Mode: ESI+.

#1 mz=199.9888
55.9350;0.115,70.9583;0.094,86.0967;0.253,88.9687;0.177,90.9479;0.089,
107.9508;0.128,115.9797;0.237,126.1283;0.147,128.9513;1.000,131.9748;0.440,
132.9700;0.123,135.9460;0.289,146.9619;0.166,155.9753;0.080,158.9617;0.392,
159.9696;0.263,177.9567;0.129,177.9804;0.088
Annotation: Likely inorganic or metal-containing ion. Elutes at 1.0 min.

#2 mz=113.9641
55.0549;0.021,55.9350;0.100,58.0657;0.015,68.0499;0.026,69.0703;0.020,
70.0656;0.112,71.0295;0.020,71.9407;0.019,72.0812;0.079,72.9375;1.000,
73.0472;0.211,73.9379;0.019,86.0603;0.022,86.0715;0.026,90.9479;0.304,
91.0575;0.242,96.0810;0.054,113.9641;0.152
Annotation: Probably not a sample metabolite as such: iron adduct ion, FeC2H4NO+. Elutes at 1.3 min.

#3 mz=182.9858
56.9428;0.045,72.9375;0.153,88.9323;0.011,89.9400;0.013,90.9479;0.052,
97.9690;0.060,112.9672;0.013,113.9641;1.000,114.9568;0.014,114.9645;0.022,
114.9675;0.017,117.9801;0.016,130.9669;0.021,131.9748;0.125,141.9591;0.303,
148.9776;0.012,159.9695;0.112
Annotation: Likely inorganic or metal-containing ion. Elutes at 1.3 min.

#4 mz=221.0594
50.0033;0.016,58.0657;0.042,62.9345;0.020,63.0943;0.018,71.8778;0.023,
77.9808;0.022,90.9768;0.096,122.8464;0.023,139.9641;0.034,140.9620;0.032,
164.1884;0.023,178.1234;0.056,185.0831;0.155 C10H9N4+,186.0909;0.506 C10H10N4+•,187.0940;0.058,
216.0394;0.023,221.0594;1.000 C10H10ClN4+ (precursor)
Annotation: Likely formula C10H9ClN4 ([M+H]+, ion C10H10ClN4+). This scan alone may not settle the call. Elutes at 1.1 min.
Possible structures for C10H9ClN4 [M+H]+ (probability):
- 4-N-(5-chloropyrimidin-2-yl)benzene-1,4-diamine, Nc1ccc(Nc2ncc(Cl)cn2)cc1 (24%)
- Nc1ccc(Nc2nccc(Cl)n2)cc1 (in silico) (11%)
- 4-N-(6-chloropyridazin-3-yl)benzene-1,4-diamine, Nc1ccc(Nc2ccc(Cl)nn2)cc1 (3%)
- other (62%)

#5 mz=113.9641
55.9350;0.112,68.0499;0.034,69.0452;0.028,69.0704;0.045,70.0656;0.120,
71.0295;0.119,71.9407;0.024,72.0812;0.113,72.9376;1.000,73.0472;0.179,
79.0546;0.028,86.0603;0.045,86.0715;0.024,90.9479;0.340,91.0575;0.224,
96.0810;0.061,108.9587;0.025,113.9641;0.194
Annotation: Probably not a sample metabolite as such: iron adduct ion, FeC2H4NO+. Elutes at 1.1 min.

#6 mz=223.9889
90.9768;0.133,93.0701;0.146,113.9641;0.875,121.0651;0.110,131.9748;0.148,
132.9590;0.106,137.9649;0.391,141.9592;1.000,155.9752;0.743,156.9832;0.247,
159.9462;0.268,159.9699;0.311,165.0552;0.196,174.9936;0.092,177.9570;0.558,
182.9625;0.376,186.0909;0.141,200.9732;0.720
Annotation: Likely inorganic or metal-containing ion. Elutes at 1.2 min.

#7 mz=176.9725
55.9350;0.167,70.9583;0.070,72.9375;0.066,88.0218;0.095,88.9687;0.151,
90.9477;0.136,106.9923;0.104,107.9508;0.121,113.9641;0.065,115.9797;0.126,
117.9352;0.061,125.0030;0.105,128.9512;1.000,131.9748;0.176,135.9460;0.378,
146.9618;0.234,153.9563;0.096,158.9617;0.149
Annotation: Likely inorganic or metal-containing ion. Elutes at 1.2 min.

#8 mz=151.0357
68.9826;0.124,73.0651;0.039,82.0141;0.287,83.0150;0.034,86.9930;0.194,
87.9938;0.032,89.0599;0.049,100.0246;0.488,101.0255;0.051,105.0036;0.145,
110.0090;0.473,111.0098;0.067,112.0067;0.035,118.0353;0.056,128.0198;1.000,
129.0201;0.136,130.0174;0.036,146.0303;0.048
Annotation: Probably not a sample metabolite as such: magnesium adduct ion, MgC5H7N2O2+. Elutes at 1.1 min.

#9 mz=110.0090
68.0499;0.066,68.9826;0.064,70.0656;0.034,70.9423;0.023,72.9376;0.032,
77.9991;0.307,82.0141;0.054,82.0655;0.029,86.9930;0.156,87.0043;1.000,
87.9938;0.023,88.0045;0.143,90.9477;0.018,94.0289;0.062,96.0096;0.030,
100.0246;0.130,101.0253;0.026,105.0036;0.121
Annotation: Probably not a sample metabolite as such: magnesium adduct ion, MgC3H4NO2+. Elutes at 1.1 min.

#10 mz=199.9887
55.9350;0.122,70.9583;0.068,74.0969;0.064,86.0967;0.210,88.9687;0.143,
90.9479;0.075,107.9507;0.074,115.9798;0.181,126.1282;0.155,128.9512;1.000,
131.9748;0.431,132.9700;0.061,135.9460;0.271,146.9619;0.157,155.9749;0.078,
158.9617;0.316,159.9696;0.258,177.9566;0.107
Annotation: Likely inorganic or metal-containing ion. Elutes at 1.2 min.

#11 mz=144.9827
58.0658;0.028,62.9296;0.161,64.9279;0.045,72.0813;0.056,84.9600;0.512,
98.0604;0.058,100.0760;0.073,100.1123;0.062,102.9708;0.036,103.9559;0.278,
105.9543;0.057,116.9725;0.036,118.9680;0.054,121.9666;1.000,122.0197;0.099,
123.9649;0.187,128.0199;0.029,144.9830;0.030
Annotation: Likely inorganic or metal-containing ion. Elutes at 1.1 min.

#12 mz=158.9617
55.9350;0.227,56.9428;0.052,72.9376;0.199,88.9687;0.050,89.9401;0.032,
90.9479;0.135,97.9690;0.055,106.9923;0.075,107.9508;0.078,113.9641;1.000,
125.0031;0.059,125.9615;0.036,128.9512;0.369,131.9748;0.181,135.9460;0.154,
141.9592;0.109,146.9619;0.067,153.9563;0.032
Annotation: Likely inorganic or metal-containing ion. Elutes at 1.1 min.

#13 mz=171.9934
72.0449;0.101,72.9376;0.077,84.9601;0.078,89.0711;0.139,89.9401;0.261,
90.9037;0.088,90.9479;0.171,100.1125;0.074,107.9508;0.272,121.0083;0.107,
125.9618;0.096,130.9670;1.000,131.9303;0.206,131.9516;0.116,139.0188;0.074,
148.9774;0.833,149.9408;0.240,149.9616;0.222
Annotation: Likely inorganic or metal-containing ion. Elutes at 1.2 min.

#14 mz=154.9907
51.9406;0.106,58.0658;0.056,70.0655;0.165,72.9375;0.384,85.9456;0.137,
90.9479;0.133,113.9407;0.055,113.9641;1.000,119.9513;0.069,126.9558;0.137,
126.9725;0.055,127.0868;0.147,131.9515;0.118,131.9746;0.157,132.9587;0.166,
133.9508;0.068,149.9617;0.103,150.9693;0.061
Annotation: Likely inorganic or metal-containing ion. Elutes at 1.2 min.

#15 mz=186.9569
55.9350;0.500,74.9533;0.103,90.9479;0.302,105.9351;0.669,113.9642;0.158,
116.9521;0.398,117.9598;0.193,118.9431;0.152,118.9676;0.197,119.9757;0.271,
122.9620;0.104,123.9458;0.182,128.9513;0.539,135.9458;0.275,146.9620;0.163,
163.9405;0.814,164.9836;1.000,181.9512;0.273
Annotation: Likely inorganic or metal-containing ion. Elutes at 1.3 min.

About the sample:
Acquired on: Q Exactive
This injection: run type: pooled QC; method: Q Exactive, C18 reverse phase, positive mode
Data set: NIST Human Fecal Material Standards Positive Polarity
